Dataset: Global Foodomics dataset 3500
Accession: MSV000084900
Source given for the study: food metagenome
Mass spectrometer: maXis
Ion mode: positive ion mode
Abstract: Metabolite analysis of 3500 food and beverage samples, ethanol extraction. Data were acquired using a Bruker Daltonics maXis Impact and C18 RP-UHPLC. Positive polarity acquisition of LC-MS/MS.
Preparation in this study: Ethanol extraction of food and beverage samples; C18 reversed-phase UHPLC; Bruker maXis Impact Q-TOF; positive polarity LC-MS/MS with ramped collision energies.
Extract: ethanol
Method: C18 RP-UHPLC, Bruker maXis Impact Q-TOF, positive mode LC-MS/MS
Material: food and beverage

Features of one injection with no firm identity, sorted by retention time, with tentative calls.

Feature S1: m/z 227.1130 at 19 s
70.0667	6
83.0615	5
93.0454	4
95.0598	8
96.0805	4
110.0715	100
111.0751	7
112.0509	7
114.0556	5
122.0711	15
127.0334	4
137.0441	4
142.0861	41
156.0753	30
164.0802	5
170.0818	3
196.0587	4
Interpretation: [M+H]+ of C9H14N4O3, probably Carnosine, NCCC(=O)NC(Cc1cnc[nH]1)C(=O)O. Estimated probability 0.81.
Ranked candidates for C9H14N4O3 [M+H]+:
- Carnosine, NCCC(=O)NC(Cc1cnc[nH]1)C(=O)O 0.81
- not listed 0.19
Assigned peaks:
- 93.0454 C5H5N2+
- 95.0598 C5H7N2+
- 110.0715 C5H8N3+ histidine immonium
- 112.0509 C4H6N3O+
- 114.0556 C5H8NO2+
- 122.0711 C6H8N3+
- 142.0861 C7H12NO2+

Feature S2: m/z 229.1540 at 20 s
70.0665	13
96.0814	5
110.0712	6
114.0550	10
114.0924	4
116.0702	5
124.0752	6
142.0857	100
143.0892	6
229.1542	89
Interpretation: Tentatively Tmap, CC(C(=O)N1CCCC1C(=O)[O-])[N+](C)(C)C (C11H21N2O3, [M]+). Estimated probability 0.69.
Ranked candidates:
- Tmap, CC(C(=O)N1CCCC1C(=O)[O-])[N+](C)(C)C as [M]+ 0.69
- C[N+](C)(C)CCC(=O)N1CCCC1C(=O)O as [M]+ (in silico) 0.03
- not listed 0.28
Assigned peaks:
- 96.0814 C6H10N+
- 114.0550 C5H8NO2+
- 116.0702 C5H10NO2+
- 124.0752 C7H10NO+
- 142.0857 C7H12NO2+
- 229.1542 precursor

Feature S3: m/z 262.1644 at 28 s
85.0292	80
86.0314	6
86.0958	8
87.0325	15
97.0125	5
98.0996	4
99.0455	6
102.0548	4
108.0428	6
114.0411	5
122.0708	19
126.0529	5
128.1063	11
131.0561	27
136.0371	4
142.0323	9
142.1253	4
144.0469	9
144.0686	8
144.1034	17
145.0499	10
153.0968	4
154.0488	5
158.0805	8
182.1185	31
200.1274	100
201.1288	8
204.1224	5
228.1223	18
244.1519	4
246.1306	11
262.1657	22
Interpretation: A weak lead: CAR 5:0;O, C12H23NO5, [M+H]+. A better scan would help confirm this. Estimated probability 0.55.
Assigned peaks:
- 85.0292 C4H5O2+
- 86.0958 C5H12N+
- 97.0125 CH5O5+
- 128.1063 C7H14NO+
- 145.0499 C6H9O4+
- 158.0805 C7H12NO3+
- 200.1274 C10H18NO3+
- 204.1224 C9H18NO4+
- 228.1223 C11H18NO4+
- 262.1657 precursor

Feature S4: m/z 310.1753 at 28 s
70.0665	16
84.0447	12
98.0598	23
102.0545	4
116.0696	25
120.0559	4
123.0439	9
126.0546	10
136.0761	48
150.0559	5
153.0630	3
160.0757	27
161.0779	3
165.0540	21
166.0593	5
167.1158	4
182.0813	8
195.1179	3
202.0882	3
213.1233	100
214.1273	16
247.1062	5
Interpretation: Likely Pro-Pro-Pro, O=C(O)C1CCCN1C(=O)C1CCCN1C(=O)C1CCCN1 or a close isomer (C15H23N3O4, [M+H]+). Class: Polypeptides. Estimated probability 0.72.
Ranked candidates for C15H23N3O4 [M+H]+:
- Pro-Pro-Pro, O=C(O)C1CCCN1C(=O)C1CCCN1C(=O)C1CCCN1 0.72
- not listed 0.28
Assigned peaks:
- 84.0447 C4H6NO+
- 98.0598 C5H8NO+
- 116.0696 C5H10NO2+
- 120.0559 C6H6N3+
- 123.0439 C7H7O2+
- 126.0546 C6H8NO2+
- 136.0761 C8H10NO+
- 160.0757 C10H10NO+
- 165.0540 C9H9O3+
- 182.0813 C9H12NO3+
- 213.1233 C10H17N2O3+
- 247.1062 C13H15N2O3+

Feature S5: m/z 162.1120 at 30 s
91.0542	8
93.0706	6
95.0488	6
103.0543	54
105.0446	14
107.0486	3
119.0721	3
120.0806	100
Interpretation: Tentative composition C7H16NO3+. Another ion of the same compound would help confirm this. Much of the strong signal is not assigned to this ion.

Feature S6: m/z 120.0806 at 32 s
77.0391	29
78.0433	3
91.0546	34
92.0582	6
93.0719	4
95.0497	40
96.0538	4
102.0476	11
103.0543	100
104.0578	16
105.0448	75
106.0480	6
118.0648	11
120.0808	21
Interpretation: Composition C8H10N+; not identified further. A better scan would help confirm this. Estimated probability 0.98.
Assigned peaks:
- 77.0391 C6H5+
- 91.0546 C7H7+
- 103.0543 C8H7+
- 120.0808 precursor

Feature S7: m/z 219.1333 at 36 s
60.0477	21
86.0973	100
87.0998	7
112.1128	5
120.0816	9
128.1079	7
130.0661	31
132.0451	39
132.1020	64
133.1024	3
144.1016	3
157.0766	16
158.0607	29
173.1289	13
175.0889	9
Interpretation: C9H19N2O4+; most likely C9H18N2O4 as [M+H]+. No structure assigned. Class: Carboxylic acids and derivatives. A better scan would help confirm this. Estimated probability 0.92.
Ranked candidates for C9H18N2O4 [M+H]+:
- Serylleucine, CC(C)CC(NC(=O)C(N)CO)C(=O)O 0.17
- Ser-Ile, CCC(C)C(NC(=O)C(N)CO)C(=O)O 0.05
- Leu-Ser, CC(C)CC(N)C(=O)NC(CO)C(=O)O 0.03
- not listed 0.75
Assigned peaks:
- 86.0973 C5H12N+
- 112.1128 C7H14N+
- 120.0816 C8H10N+
- 132.1020 C6H14NO2+
- 173.1289 C8H17N2O2+

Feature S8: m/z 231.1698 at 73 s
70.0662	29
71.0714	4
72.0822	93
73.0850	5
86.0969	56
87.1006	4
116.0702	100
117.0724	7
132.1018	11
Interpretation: C11H23N2O3+; most likely C11H22N2O3 as [M+H]+. No structure assigned. Class: Carboxylic acids and derivatives. A better scan would help confirm this. Estimated probability 0.93.
Ranked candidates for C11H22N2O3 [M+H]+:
- Valylleucine, CC(C)CC(NC(=O)C(N)C(C)C)C(=O)O 0.07
- ValylIsoleucine, CCC(C)C(NC(=O)C(N)C(C)C)C(=O)O 0.04
- not listed 0.89
Assigned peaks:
- 86.0969 C5H12N+
- 116.0702 C5H10NO2+
- 132.1018 C6H14NO2+

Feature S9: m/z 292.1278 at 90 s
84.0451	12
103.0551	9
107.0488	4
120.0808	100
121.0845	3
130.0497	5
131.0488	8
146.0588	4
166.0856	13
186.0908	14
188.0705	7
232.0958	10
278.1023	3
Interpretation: Composition C14H18N3O4+; not identified further. Class: Carboxylic acids and derivatives. A better scan would help confirm this. Estimated probability 0.93.
Ranked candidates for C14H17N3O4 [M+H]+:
- NC(CO)C(=O)NC(Cc1c[nH]c2ccccc12)C(=O)O 0.30
- Trp-Ser, NC(Cc1c[nH]c2ccccc12)C(=O)NC(CO)C(=O)O 0.03
- not listed 0.67
Assigned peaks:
- 84.0451 C4H6NO+
- 103.0551 C8H7+
- 120.0808 C8H10N+
- 130.0497 C5H8NO3+
- 131.0488 C9H7O+
- 166.0856 C9H12NO2+
- 186.0908 C12H12NO+
- 188.0705 C11H10NO2+
- 232.0958 C13H14NO3+

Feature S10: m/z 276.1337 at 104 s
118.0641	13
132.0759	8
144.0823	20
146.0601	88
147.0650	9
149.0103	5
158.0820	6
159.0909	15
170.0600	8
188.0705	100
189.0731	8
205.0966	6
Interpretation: Likely Alanyl-tryptophan, CC(N)C(=O)NC(Cc1c[nH]c2ccccc12)C(=O)O or a close isomer (C14H17N3O3, [M+H]+). Class: Carboxylic acids and derivatives. Estimated probability 0.71.
Ranked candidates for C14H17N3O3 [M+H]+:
- Alanyl-tryptophan, CC(N)C(=O)NC(Cc1c[nH]c2ccccc12)C(=O)O 0.71
- not listed 0.29
Assigned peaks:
- 118.0641 C8H8N+
- 132.0759 C4H10N3O2+
- 146.0601 C9H8NO+
- 159.0909 C10H11N2+
- 170.0600 C11H8NO+
- 188.0705 C11H10NO2+
- 205.0966 C11H13N2O2+

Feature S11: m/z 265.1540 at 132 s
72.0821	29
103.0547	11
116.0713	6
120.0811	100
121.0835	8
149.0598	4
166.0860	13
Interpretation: C14H21N2O3+; most likely C14H20N2O3 as [M+H]+. No structure assigned. Class: Carboxylic acids and derivatives. Estimated probability 1.00.
Ranked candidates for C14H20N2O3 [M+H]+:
- Valylphenylalanine, CC(C)C(N)C(=O)NC(Cc1ccccc1)C(=O)O 0.10
- not listed 0.90
Assigned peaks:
- 103.0547 C8H7+
- 116.0713 C5H10NO2+
- 120.0811 C8H10N+
- 166.0860 C9H12NO2+

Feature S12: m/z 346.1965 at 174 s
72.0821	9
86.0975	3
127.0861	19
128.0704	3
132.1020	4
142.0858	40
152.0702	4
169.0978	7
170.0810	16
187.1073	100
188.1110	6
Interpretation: [M+H]+ of C15H27N3O6; a weak lead is Asp-Val-Leu, CC(C)CC(NC(=O)C(NC(=O)C(N)CC(=O)O)C(C)C)C(=O)O or something close to it. Estimated probability 0.51.
Ranked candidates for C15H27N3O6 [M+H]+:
- Asp-Val-Leu, CC(C)CC(NC(=O)C(NC(=O)C(N)CC(=O)O)C(C)C)C(=O)O 0.18
- Asp-Val-Ile, CCC(C)C(NC(=O)C(NC(=O)C(N)CC(=O)O)C(C)C)C(=O)O 0.08
- not listed 0.74
Assigned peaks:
- 127.0861 C6H11N2O+
- 132.1020 C6H14NO2+
- 142.0858 C7H12NO2+
- 169.0978 C8H13N2O2+
- 170.0810 C8H12NO3+
- 187.1073 C8H15N2O3+

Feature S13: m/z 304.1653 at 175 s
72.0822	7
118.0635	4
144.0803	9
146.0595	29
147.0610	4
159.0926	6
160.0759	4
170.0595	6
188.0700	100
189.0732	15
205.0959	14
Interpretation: [M+H]+ of C16H21N3O3; a weak lead is Val-trp, CC(C)C(N)C(=O)NC(Cc1c[nH]c2ccccc12)C(=O)O or something close to it. Class: Carboxylic acids and derivatives. Estimated probability 0.63.
Ranked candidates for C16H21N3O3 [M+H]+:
- Val-trp, CC(C)C(N)C(=O)NC(Cc1c[nH]c2ccccc12)C(=O)O 0.63
- 2-(2-aminopentanoylamino)-3-(1H-indol-3-yl)propanoic acid, CCCC(N)C(=O)NC(Cc1c[nH]c2ccccc12)C(=O)O 0.07
- tryptophylvaline, CC(C)C(NC(=O)C(N)Cc1c[nH]c2ccccc12)C(=O)O 0.04
- not listed 0.26
Assigned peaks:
- 144.0803 C10H10N+
- 146.0595 C9H8NO+
- 170.0595 C11H8NO+
- 188.0700 C11H10NO2+
- 205.0959 C11H13N2O2+

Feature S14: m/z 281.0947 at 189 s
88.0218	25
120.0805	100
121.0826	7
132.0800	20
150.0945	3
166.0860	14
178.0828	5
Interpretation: Likely 3-phenyl-2-(1,3-thiazolidine-4-carbonylamino)propanoic acid, O=C(O)C(Cc1ccccc1)NC(=O)C1CSCN1 or a close isomer (C13H16N2O3S, [M+H]+). Estimated probability 0.72.
Ranked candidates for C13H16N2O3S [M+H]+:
- 3-phenyl-2-(1,3-thiazolidine-4-carbonylamino)propanoic acid, O=C(O)C(Cc1ccccc1)NC(=O)C1CSCN1 0.72
- not listed 0.28
Assigned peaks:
- 88.0218 C3H6NS+
- 120.0805 C8H10N+
- 132.0800 C9H10N+
- 166.0860 C9H12NO2+

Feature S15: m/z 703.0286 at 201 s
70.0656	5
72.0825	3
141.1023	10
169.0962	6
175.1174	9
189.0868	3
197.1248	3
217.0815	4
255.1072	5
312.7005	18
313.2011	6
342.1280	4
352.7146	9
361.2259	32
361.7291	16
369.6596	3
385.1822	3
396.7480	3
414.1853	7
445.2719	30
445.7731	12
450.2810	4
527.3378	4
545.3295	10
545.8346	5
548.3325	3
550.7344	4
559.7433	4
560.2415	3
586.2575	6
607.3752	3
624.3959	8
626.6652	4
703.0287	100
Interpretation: Low-mass fragments fit 141.1023 C7H13N2O+, 70.0656 C4H8N+.

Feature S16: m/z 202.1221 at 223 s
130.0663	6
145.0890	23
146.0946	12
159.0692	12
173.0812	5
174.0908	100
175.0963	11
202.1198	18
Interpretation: Tentative composition C13H16NO+. The call may need more than this one scan. Estimated probability 0.80.
Ranked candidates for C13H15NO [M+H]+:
- 6-ethoxy-2,4-dimethylquinoline, CCOc1ccc2nc(C)cc(C)c2c1 0.47
- not listed 0.53
Assigned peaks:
- 145.0890 C10H11N+•
- 174.0908 C11H12NO+
